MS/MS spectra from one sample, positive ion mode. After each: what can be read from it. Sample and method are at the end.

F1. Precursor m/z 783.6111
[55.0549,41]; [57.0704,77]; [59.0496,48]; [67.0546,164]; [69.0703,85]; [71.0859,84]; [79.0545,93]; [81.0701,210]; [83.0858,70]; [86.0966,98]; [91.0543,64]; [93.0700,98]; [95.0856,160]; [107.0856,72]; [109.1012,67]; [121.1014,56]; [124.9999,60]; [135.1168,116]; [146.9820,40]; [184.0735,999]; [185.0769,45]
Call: By mass alone: 135.1168 C10H15+, 121.1014 C9H13+, 109.1012 C8H13+, 107.0856 C8H11+, 95.0856 C7H11+, 93.0700 C7H9+, 91.0543 C7H7+, 86.0966 C5H12N+, 83.0858 C6H11+, 81.0701 C6H9+, 79.0545 C6H7+, 71.0859 C5H11+, 69.0703 C5H9+, 67.0546 C5H7+, 57.0704 C4H9+. Formula: undetermined. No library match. It comes off at 436 s.

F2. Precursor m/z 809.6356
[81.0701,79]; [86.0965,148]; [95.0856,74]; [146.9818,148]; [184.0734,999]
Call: By mass alone: 95.0856 C7H11+, 86.0965 C5H12N+, 81.0701 C6H9+. Formula: undetermined. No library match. It comes off at 441 s.

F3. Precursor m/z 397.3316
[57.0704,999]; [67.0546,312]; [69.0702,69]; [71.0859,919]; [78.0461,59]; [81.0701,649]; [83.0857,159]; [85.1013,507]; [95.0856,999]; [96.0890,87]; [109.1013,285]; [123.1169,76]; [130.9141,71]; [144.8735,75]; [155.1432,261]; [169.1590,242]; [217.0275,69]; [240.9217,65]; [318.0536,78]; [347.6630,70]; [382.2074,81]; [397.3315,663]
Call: Composition C24H45O4+; not identified further. Estimated probability 0.99. It comes off at 463 s.
Fragment ions: 57.0704 = C4H9+; 67.0546 = C5H7+; 69.0702 = C5H9+; 71.0859 = C5H11+; 81.0701 = C6H9+; 83.0857 = C6H11+; 85.1013 = C6H13+; 95.0856 = C7H11+; 109.1013 = C8H13+; 123.1169 = C9H15+; 155.1432 = C10H19O+; 169.1590 = C11H21O+; 397.3315 = precursor

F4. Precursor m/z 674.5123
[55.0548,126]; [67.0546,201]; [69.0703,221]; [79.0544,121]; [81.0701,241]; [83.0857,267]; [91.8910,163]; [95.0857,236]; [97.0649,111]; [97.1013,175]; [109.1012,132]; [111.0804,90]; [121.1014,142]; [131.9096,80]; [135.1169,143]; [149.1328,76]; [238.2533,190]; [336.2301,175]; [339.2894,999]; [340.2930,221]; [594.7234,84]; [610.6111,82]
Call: Probably PE O-32:2, C37H72NO7P, as [M+H]+. Estimated probability 0.75. It comes off at 495 s.
Fragment ions: 55.0548 = C4H7+; 67.0546 = C5H7+; 69.0703 = C5H9+; 79.0544 = C6H7+; 81.0701 = C6H9+; 83.0857 = C6H11+; 95.0857 = C7H11+; 97.0649 = C6H9O+; 97.1013 = C7H13+; 109.1012 = C8H13+; 111.0804 = C7H11O+; 121.1014 = C9H13+; 135.1169 = C10H15+; 149.1328 = C11H17+; 238.2533 = C16H32N+; 336.2301 = C16H35NO4P+; 339.2894 = C21H39O3+

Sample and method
Instrument: Q Exactive
Study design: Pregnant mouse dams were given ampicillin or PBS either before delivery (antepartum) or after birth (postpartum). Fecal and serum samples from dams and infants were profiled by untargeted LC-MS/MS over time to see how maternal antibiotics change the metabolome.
Sample: method: C18 positive mode DDA Q Exactive; run type: blank
Project: Maternal Infant Mouse Antibiotics
